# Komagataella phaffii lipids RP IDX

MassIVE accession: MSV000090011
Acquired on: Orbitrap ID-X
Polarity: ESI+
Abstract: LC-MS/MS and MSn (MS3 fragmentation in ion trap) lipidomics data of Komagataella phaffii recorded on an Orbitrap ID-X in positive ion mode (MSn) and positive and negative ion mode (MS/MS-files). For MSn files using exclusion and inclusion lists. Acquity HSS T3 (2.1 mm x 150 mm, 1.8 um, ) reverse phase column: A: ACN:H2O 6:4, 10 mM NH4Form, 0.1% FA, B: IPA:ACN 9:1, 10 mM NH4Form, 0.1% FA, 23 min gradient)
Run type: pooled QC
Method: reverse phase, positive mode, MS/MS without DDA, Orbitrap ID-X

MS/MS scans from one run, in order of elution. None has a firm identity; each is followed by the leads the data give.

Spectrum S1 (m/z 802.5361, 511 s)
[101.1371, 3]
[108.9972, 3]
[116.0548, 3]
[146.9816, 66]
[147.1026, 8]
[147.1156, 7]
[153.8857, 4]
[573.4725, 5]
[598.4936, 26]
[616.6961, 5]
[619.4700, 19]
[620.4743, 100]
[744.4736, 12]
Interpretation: Composition C44H78NNaO8P+; not identified further.

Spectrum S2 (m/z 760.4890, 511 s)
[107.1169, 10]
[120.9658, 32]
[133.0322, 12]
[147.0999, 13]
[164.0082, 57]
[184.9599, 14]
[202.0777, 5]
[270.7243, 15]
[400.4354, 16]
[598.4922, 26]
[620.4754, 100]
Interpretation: Ion C41H72NNaO8P+, likely [M+Na]+ of C41H72NO8P; structure open. Class: Glycerophospholipids.
Assigned peaks: m/z 164.0082 C2H8NNaO4P+; m/z 184.9599 C4H3NaO5P+; m/z 620.4754 C35H68NNaO4P+ (loss of C6H4O4)

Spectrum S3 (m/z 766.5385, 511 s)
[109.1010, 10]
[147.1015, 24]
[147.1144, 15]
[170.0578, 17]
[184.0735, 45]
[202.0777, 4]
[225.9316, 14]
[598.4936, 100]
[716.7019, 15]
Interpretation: Ion C43H77NO8P+, likely [M+H]+ of C43H76NO8P; structure open. Class: Glycerophospholipids.
Chance of each structure for C43H76NO8P [M+H]+: CCC=CCC=CCC=CCCCCCCCC(=O)OCC(COP(=O)(O)OCCN(C)C)OC(=O)CCCCCCCC=CCC=CCCCCC (20%); none of these (80%)
Assigned peaks: m/z 109.1010 C8H13+; m/z 147.1015 C7H15O3+; m/z 170.0578 C4H13NO4P+; m/z 184.0735 C5H15NO4P+; m/z 598.4936 C35H69NO4P+ (loss of C8H8O4)

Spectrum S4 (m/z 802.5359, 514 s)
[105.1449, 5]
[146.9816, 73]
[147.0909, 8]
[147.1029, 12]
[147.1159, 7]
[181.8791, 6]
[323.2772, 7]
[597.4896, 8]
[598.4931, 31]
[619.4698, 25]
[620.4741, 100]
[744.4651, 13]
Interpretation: Composition C44H78NNaO8P+; not identified further.
Assigned peaks: m/z 146.9816 C2H5NaO4P+; m/z 147.1159 C11H15+

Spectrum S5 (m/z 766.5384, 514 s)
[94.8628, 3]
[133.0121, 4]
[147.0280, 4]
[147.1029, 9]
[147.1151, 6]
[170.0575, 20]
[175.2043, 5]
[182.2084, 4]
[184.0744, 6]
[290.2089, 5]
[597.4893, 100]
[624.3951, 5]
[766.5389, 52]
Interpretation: [M+H]+ of C43H76NO8P; a weak lead is CCC=CCC=CCC=CCCCCCCCC(=O)OC(COC(=O)CCCCCCCC=CCC=CCCCCC)COP(=O)(O)OCCN(C)C or something close to it. Class: Glycerophospholipids.
Assigned peaks: m/z 170.0575 C4H13NO4P+; m/z 184.0744 C12H10NO+; m/z 597.4893 C42H63NO+•; m/z 766.5389 precursor

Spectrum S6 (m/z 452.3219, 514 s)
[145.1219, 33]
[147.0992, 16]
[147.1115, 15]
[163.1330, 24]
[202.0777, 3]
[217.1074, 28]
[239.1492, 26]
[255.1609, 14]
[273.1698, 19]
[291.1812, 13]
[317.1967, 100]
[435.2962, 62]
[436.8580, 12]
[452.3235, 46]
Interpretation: Ion formula probably C22H46NO8+.

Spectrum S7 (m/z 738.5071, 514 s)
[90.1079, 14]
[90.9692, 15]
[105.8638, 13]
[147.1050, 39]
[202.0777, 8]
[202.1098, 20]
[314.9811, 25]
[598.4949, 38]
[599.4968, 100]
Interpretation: Composition C41H73NO8P+; not identified further. A better scan would help confirm this.

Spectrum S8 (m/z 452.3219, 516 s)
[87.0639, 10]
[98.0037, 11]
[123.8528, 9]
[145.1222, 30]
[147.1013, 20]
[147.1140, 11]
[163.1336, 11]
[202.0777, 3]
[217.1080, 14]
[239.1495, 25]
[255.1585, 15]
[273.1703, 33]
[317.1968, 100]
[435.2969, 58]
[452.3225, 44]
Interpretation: By mass alone: 147.1013 C7H15O3+, 145.1222 C8H17O2+.

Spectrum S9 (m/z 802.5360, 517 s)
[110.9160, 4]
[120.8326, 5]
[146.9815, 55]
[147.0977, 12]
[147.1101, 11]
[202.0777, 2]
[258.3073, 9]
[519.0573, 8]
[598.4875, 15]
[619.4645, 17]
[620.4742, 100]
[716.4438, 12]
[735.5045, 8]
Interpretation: Composition C44H78NNaO8P+; not identified further.

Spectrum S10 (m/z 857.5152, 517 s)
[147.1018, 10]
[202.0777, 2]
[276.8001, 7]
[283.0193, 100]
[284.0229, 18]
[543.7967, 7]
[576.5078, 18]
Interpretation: Probably PI 34:2, C43H79O13P, as [M+Na]+.
Assigned peaks: m/z 147.1018 C7H15O3+; m/z 283.0193 C6H13NaO9P+

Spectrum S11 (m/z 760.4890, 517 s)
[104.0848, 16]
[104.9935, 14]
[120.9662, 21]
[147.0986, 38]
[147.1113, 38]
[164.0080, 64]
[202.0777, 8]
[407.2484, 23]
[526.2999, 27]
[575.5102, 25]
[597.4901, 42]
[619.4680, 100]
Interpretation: Probably PE 36:5, C41H72NO8P, as [M+Na]+.

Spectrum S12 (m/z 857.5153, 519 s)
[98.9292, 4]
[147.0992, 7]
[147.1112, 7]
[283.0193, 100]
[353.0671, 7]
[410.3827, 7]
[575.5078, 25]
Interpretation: Probably PI 34:2, C43H79O13P, as [M+Na]+.
Assigned peaks: m/z 283.0193 C6H13NaO9P+

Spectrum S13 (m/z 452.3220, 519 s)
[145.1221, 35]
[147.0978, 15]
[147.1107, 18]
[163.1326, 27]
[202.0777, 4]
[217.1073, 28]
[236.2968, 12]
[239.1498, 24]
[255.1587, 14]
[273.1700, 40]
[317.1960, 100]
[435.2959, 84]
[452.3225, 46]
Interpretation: Ion formula probably C22H46NO8+.

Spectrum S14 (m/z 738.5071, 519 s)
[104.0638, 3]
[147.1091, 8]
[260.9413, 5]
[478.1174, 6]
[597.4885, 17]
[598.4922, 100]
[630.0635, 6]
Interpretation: Composition C41H73NO8P+; not identified further.

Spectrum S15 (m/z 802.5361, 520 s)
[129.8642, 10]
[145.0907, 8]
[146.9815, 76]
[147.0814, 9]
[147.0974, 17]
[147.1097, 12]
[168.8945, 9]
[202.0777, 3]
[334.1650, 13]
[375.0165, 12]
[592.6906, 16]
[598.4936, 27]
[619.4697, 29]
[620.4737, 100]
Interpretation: Composition C44H78NNaO8P+; not identified further.
